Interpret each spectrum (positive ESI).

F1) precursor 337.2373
**Big peaks [over 30%]** 305.2110 [C19H29O3+]
**Mid-size peaks [5 to 30%]** 337.2379 [C20H33O4+ (precursor)] 287.2002 [C19H27O2+] 249.1481 [C15H21O3+] 221.1535 [C14H21O2+] 195.1378 [C12H19O2+] 177.1272 [C12H17O+] 167.1431 [C11H19O+] 163.1117 [C11H15O+] 147.1168 [C11H15+] 137.0940 135.1147 135.0784 133.0991 121.0991 121.0628 119.0836 111.0785 109.0993 107.0836 105.0680 97.0630 95.0837 93.0681 81.0684 79.0527
**Small peaks [up to 5%]** 189.1273 [C13H17O+] 173.1153 171.1169 165.1272 [C11H17O+] 151.1118 [C10H15O+] 145.0991 137.0577 123.0784 109.0629 95.0473
Annotation: Composition C20H33O4+; not identified further. This scan alone may not settle the call. Elutes at 10.5 min.

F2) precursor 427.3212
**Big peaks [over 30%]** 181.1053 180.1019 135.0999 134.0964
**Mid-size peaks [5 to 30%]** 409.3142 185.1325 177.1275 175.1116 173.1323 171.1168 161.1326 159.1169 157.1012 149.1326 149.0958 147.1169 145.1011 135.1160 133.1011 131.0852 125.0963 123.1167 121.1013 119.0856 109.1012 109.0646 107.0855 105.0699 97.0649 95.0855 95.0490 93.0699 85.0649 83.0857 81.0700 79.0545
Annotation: Small ions: 173.1323 C13H17+, 171.1168 C13H15+, 161.1326 C12H17+, 159.1169 C12H15+, 157.1012 C12H13+, 149.1326 C11H17+, 149.0958 C10H13O+, 147.1169 C11H15+, 145.1011 C11H13+, 134.0964 C9H12N+, 131.0852 C10H11+, 125.0963 C8H13O+, 123.1167 C9H15+, 119.0856 C9H11+, 109.1012 C8H13+, 109.0646 C7H9O+, 107.0855 C8H11+, 105.0699 C8H9+, 97.0649 C6H9O+, 95.0855 C7H11+, 95.0490 C6H7O+, 93.0699 C7H9+, 85.0649 C5H9O+, 83.0857 C6H11+, 81.0700 C6H9+, 79.0545 C6H7+. No formula scored well. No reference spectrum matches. Elutes at 11.0 min.

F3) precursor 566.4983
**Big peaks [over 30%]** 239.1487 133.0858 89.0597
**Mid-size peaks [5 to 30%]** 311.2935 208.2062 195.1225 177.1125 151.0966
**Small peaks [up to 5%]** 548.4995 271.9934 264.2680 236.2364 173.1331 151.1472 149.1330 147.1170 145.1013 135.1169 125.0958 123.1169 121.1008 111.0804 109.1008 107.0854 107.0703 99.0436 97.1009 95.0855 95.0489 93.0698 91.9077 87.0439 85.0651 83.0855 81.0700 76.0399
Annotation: Small ions: 151.0966 C6H15O4+, 89.0597 C4H9O2+. No formula scored well. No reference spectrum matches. Elutes at 12.0 min.

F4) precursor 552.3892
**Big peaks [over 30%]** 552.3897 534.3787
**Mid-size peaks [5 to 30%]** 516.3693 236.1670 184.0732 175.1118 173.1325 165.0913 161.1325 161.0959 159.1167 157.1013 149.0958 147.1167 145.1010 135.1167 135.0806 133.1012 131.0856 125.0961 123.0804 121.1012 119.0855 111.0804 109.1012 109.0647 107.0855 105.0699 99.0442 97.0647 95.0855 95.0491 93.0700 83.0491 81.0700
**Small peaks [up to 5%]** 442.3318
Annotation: Neutral losses: H2O to 534.3787. Small ions: 173.1325 C13H17+, 165.0913 C10H13O2+, 161.1325 C12H17+, 159.1167 C12H15+, 157.1013 C12H13+, 149.0958 C10H13O+, 147.1167 C11H15+, 145.1010 C11H13+, 135.1167 C10H15+, 131.0856 C10H11+, 125.0961 C8H13O+, 119.0855 C9H11+, 111.0804 C7H11O+, 109.1012 C8H13+, 109.0647 C7H9O+, 107.0855 C8H11+, 105.0699 C8H9+, 99.0442 C5H7O2+, 97.0647 C6H9O+, 95.0855 C7H11+, 95.0491 C6H7O+, 93.0700 C7H9+, 83.0491 C5H7O+, 81.0700 C6H9+. No formula scored well. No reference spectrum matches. Elutes at 9.8 min.

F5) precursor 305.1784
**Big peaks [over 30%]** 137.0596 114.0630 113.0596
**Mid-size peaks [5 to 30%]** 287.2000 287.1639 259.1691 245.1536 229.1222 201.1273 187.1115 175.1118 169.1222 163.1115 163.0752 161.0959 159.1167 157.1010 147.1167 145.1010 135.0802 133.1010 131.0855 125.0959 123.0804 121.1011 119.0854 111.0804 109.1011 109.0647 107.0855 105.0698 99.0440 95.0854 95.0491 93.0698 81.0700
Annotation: Small ions: 169.1222 C10H17O2+, 159.1167 C12H15+, 157.1010 C12H13+, 147.1167 C11H15+, 145.1010 C11H13+, 131.0855 C10H11+, 125.0959 C8H13O+, 119.0854 C9H11+, 113.0596 C6H9O2+, 111.0804 C7H11O+, 109.1011 C8H13+, 107.0855 C8H11+, 105.0698 C8H9+, 99.0440 C5H7O2+, 95.0854 C7H11+, 95.0491 C6H7O+, 93.0698 C7H9+, 81.0700 C6H9+. No formula scored well. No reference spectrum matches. Elutes at 8.7 min.

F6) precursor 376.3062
**Big peaks [over 30%]** 191.1792 [C14H23+] 172.1330 [C9H18NO2+] 149.1324 [C11H17+] 135.1167 [C10H15+] 121.1011 109.1011 [C8H13+] 107.0854 [C8H11+] 104.0705 95.0855 [C7H11+] 81.0700 [C6H9+]
**Mid-size peaks [5 to 30%]** 209.1896 137.1324 [C10H17+] 125.0960 [C8H13O+] 123.1167 [C9H15+] 119.0854 [C9H11+] 97.1011 [C7H13+] 93.0698 [C7H9+] 87.0441 [C4H7O2+] 83.0856 [C6H11+] 79.0544 [C6H7+]
**Small peaks [up to 5%]** 359.2229 341.2115 253.2163 205.1948 [C15H25+] 170.1175 163.1482 153.1274 [C10H17O+] 147.1166 133.1012 116.0706 111.1167 105.0698 97.0647 91.0541 89.0597 86.0600
Annotation: Tentative composition C20H42NO5+. Elutes at 9.8 min.

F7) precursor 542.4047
**Big peaks [over 30%]** 507.3713 489.3586 [C30H49O5+] 283.2637 [C18H35O2+] 221.1534 [C14H21O2+] 211.1693 [C13H23O2+] 193.1586 [C13H21O+] 175.1473 [C13H19+] 173.1323 [C13H17+] 171.1168 [C13H15+] 165.1269 [C11H17O+] 163.1116 [C11H15O+] 159.1166 [C12H15+] 157.1011 [C12H13+] 149.0960 [C10H13O+] 147.1166 [C11H15+] 145.1012 [C11H13+] 135.0800 133.1009 131.0854 [C10H11+] 127.1113 [C8H15O+] 125.0959 [C8H13O+] 123.0802 121.1011 119.0854 [C9H11+] 111.0800 [C7H11O+] 109.1012 [C8H13+] 109.0648 [C7H9O+] 107.0855 [C8H11+] 105.0699 [C8H9+] 99.0438 [C5H7O2+] 97.0648 [C6H9O+] 95.0854 [C7H11+] 95.0490 [C6H7O+] 93.0698 [C7H9+] 85.0648 [C5H9O+] 81.0700 [C6H9+]
Annotation: Tentative composition C30H56NO7+. Elutes at 10.7 min.

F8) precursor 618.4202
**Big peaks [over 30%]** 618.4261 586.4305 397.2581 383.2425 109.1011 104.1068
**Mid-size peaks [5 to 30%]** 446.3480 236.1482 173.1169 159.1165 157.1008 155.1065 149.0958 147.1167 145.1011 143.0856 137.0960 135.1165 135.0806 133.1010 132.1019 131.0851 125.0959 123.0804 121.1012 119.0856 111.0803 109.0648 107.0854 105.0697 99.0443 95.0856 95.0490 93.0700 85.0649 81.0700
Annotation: Small ions: 173.1169 C9H17O3+, 159.1165 C12H15+, 157.1008 C12H13+, 155.1065 C9H15O2+, 149.0958 C10H13O+, 147.1167 C11H15+, 145.1011 C11H13+, 143.0856 C11H11+, 137.0960 C9H13O+, 135.1165 C10H15+, 132.1019 C6H14NO2+, 131.0851 C10H11+, 125.0959 C8H13O+, 119.0856 C9H11+, 111.0803 C7H11O+, 109.1011 C8H13+, 109.0648 C7H9O+, 107.0854 C8H11+, 105.0697 C8H9+, 104.1068 C5H14NO+, 99.0443 C5H7O2+, 95.0856 C7H11+, 95.0490 C6H7O+, 93.0700 C7H9+, 85.0649 C5H9O+, 81.0700 C6H9+. Formula candidates: C32H60NO10+, score 0.40. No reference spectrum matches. Elutes at 10.8 min.

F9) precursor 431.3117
**Big peaks [over 30%]** 413.3076 395.2958 185.1322 [C14H17+] 173.1326 [C13H17+] 173.0962 [C12H13O+] 171.1169 [C13H15+] 161.1325 [C12H17+] 161.0960 [C11H13O+] 159.1169 [C12H15+] 157.1011 [C12H13+] 149.0959 [C10H13O+] 147.1167 [C11H15+] 145.1011 [C11H13+] 145.0606 [C5H9N2O3+] 135.1167 [C10H15+] 135.0805 133.1011 131.0855 [C10H11+] 123.1168 [C9H15+] 123.0805 121.1011 119.0854 [C9H11+] 109.1012 [C8H13+] 109.0647 [C7H9O+] 107.0855 [C8H11+] 106.0499 [C3H8NO3+] 105.0699 [C8H9+] 95.0855 [C7H11+] 95.0491 [C6H7O+] 93.0699 [C7H9+] 85.0649 [C5H9O+] 83.0856 [C6H11+] 81.0700 [C6H9+]
**Mid-size peaks [5 to 30%]** 187.1480 [C14H19+] 175.1113 [C12H15O+] 97.1010 [C7H13+]
Annotation: C22H43N2O6+; most likely C22H42N2O6 as [M+H]+. No structure assigned. Likely class: Carboxylic acids and derivatives. This scan alone may not settle the call. Elutes at 10.3 min.

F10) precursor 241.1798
**Big peaks [over 30%]** 241.1796 [C14H25O3+ (precursor)] 223.1687 [C14H23O2+] 205.1586 [C14H21O+] 187.1475 [C14H19+] 181.1584 [C12H21O+] 177.1637 [C13H21+] 163.1479 [C12H19+] 145.1011 [C11H13+] 137.0958 [C9H13O+] 135.1166 [C10H15+] 133.1010 125.0960 [C8H13O+] 123.0802 121.1010 119.0852 [C9H11+] 111.0802 [C7H11O+] 109.1010 [C8H13+] 108.0806 107.0853 [C8H11+] 99.0803 [C6H11O+] 97.1011 [C7H13+] 97.0646 [C6H9O+] 95.0854 [C7H11+] 93.0698 [C7H9+] 81.0700 [C6H9+]
**Mid-size peaks [5 to 30%]** 195.1743 [C13H23O+] 181.1223 [C11H17O2+] 163.1118 [C11H15O+] 159.1161 [C12H15+] 149.0957 135.0802 123.1165 [C9H15+] 109.0646 [C7H9O+] 99.0437 [C5H7O2+] 95.0492 [C6H7O+] 83.0856 [C6H11+]
Annotation: Composition C14H25O3+; not identified further. Elutes at 8.9 min.

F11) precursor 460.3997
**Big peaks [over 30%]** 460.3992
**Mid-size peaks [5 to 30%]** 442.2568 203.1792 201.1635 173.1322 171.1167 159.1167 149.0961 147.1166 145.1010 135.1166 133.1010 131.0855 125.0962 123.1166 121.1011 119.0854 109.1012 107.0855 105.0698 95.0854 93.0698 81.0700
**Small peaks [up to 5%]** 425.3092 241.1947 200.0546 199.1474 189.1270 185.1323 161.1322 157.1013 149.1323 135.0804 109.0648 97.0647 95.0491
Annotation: Small ions: 173.1322 C13H17+, 171.1167 C13H15+, 161.1322 C12H17+, 159.1167 C12H15+, 157.1013 C12H13+, 149.1323 C11H17+, 149.0961 C10H13O+, 147.1166 C11H15+, 145.1010 C11H13+, 135.1166 C10H15+, 131.0855 C10H11+, 125.0962 C8H13O+, 123.1166 C9H15+, 119.0854 C9H11+, 109.1012 C8H13+, 109.0648 C7H9O+, 107.0855 C8H11+, 105.0698 C8H9+, 97.0647 C6H9O+, 95.0854 C7H11+, 95.0491 C6H7O+, 93.0698 C7H9+, 81.0700 C6H9+. No formula scored well. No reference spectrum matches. Elutes at 10.8 min.

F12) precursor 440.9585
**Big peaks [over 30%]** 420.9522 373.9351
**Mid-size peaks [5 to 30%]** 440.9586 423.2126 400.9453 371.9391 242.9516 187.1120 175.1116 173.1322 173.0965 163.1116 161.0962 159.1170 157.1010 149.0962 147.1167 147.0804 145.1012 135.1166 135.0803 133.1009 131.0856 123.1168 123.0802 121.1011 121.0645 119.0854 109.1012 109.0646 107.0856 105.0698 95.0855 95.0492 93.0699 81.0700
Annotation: Neutral losses: HF to 420.9522. Small ions: 173.1322 C13H17+, 163.1116 C11H15O+, 159.1170 C12H15+, 157.1010 C12H13+, 149.0962 C10H13O+, 147.1167 C11H15+, 145.1012 C11H13+, 135.1166 C10H15+, 131.0856 C10H11+, 123.1168 C9H15+, 121.0645 C8H9O+, 119.0854 C9H11+, 109.1012 C8H13+, 109.0646 C7H9O+, 107.0856 C8H11+, 105.0698 C8H9+, 95.0855 C7H11+, 95.0492 C6H7O+, 93.0699 C7H9+, 81.0700 C6H9+. No formula scored well. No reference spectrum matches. Elutes at 8.9 min.

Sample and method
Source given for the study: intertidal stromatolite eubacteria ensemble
Instrument: Q Exactive
Study design: Dissolved organic matter in water from an intertidal stromatolite barrage pool was profiled at ten flagged sites over two days. The data pair with extracts of stromatolite substrate cores from the same site. Site S9 is marine water.
Material: pool water (dissolved organic matter)
Setting: stromatolite barrage pool
Site: S6
Extract: methanol (100%)
Method: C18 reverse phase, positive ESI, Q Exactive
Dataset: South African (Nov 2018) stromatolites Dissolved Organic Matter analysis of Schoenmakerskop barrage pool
